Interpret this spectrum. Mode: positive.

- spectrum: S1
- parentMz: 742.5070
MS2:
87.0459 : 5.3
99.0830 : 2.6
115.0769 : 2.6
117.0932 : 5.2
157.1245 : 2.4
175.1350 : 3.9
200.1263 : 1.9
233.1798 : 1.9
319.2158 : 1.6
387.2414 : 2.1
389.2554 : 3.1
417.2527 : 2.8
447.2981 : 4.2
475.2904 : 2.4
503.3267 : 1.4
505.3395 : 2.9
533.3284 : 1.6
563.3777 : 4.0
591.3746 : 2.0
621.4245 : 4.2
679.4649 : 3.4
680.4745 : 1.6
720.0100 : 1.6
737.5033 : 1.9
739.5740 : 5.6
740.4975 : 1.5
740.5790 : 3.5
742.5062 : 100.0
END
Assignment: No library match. Formula: undetermined. By mass alone: 157.1245 C9H17O2+, 87.0459 C4H7O2+. tR 9.6 min.

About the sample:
Source: Homo sapiens
Acquired on: maXis
Preparation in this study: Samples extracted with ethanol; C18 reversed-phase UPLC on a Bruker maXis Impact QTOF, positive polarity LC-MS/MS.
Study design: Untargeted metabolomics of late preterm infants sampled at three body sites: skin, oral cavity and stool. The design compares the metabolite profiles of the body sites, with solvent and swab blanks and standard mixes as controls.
Material: oral cavity swab
Clinical group: healthy late preterm infant
Method: C18 RP-UPLC maXis Impact positive mode
Tags: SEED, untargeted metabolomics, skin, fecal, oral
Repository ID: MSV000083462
